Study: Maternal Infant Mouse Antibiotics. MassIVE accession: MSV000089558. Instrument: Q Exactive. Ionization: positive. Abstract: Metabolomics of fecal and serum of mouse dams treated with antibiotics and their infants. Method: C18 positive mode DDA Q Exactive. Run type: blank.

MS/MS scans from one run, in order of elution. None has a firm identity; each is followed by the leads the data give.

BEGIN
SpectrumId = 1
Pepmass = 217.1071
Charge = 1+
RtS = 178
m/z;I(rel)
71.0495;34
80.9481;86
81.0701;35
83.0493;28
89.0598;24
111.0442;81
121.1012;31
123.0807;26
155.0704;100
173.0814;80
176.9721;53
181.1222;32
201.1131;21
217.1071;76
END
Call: Best ion formula, uncertain: C10H17O5+. Estimated probability 0.59.
Peak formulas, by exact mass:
  m/z 217.1071 C10H17O5+ (precursor)
  m/z 173.0814 C8H13O4+ loss of C2H4O
  m/z 155.0704 C8H11O3+ loss of C2H6O2
  m/z 123.0807 C8H11O+ loss of C2H6O4
  m/z 121.1012 C9H13+ loss of CH4O5
  m/z 111.0442 C6H7O2+
  m/z 89.0598 C4H9O2+
  m/z 83.0493 C5H7O+
  m/z 81.0701 C6H9+
  m/z 71.0495 C4H7O+
Chance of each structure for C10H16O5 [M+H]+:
  Lactone G (AA-DEG), O=C1CCCCC(=O)OCCOCCO1: 19%
  none of these: 81%

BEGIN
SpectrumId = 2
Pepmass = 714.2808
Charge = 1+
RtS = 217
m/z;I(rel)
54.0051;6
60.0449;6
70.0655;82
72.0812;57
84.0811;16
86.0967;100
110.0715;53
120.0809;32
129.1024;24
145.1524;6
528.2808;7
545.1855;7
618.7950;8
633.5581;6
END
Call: Small ions: 129.1024 C6H13N2O+, 120.0809 C8H10N+, 110.0715 C5H8N3+, 86.0967 C5H12N+, 84.0811 C5H10N+, 72.0812 C4H10N+, 70.0655 C4H8N+, 60.0449 C2H6NO+. No formula scored well. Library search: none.

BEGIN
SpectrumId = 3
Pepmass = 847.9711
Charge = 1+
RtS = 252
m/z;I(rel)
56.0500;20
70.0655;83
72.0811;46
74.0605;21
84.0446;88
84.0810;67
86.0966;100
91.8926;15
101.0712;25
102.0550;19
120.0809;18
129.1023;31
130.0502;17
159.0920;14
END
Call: Small ions: 159.0920 C10H11N2+, 130.0502 C5H8NO3+, 129.1023 C6H13N2O+, 120.0809 C8H10N+, 102.0550 C4H8NO2+, 101.0712 C4H9N2O+, 86.0966 C5H12N+, 84.0810 C5H10N+, 84.0446 C4H6NO+, 74.0605 C3H8NO+, 72.0811 C4H10N+, 70.0655 C4H8N+, 56.0500 C3H6N+. No formula scored well. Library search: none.
